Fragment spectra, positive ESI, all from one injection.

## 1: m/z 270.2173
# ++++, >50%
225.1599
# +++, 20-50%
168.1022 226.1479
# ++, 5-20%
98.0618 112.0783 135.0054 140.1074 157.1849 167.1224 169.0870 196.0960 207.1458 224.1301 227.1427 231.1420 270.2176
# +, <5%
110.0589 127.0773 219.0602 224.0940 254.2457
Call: Composition C14H28N3O2+; not identified further. This scan alone may not settle the call. Confidence 0.91. Observed at 12.0 min.
Peaks: 140.1074 C8H14NO+; 168.1022 C9H14NO2+; 225.1599 C12H21N2O2+ (C2H7N lost); 270.2176 C14H28N3O2+ (precursor)

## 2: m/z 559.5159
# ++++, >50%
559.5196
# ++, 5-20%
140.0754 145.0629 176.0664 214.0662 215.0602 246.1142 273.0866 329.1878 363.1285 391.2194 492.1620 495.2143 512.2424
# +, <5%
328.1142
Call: Composition C34H68N2NaO2+; not identified further. Another ion of the same compound would help confirm this. Observed at 12.1 min.

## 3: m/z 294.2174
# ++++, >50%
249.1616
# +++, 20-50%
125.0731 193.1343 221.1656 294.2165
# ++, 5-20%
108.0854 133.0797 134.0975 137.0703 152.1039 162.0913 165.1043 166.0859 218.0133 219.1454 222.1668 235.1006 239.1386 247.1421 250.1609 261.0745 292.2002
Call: Precursor loses C2H7N to 249.1616. By mass alone: 134.0975 C9H12N+. Observed at 12.3 min.

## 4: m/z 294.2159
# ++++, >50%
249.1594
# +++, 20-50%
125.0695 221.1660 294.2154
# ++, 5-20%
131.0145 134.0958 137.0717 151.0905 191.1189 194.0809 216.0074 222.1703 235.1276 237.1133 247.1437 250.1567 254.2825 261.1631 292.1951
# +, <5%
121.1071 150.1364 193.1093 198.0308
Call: Precursor loses C2H7N to 249.1594. Observed at 12.8 min.

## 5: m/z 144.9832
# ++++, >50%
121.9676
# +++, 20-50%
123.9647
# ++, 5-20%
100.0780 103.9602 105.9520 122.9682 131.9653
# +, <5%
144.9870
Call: Reads as inorganic or metal-containing ion. Confidence 0.80. Observed at 13.1 min.

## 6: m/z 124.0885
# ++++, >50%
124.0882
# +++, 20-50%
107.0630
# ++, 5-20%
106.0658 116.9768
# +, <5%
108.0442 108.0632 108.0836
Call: Precursor loses NH3 to 107.0630. Observed at 13.1 min.

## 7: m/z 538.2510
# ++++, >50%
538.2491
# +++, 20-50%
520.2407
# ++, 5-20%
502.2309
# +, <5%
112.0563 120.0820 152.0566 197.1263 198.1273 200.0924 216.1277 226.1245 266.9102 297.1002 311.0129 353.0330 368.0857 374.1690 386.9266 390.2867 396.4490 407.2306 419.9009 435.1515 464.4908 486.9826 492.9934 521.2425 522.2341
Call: Formula candidates: C23H40NO13+, score 0.62. The first would be C23H39NO13 as [M+H]+. Under C23H40NO13+: fragments: 520.2407 C23H38NO12+, 502.2309 C23H36NO11+, 435.1515 C18H27O12+, 407.2306 C19H35O9+, 374.1690 C13H28NO11+, 368.0857 C12H18NO12+, 226.1245 C15H16NO+, 200.0924 C9H14NO4+, 152.0566 C4H10NO5+, 120.0820 C8H10N+. Observed at 13.2 min.

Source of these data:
Species: Staphylococcus aureus
Mass spectrometer: maXis
Preparation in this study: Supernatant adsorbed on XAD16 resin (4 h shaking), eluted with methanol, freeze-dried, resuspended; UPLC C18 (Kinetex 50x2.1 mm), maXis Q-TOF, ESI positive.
Setting: anaerobic culture
Strain: JE2
Material: culture supernatant XAD16 extract
Medium: BHI liquid medium
Method: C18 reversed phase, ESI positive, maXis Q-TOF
Treatment: monoculture
Project: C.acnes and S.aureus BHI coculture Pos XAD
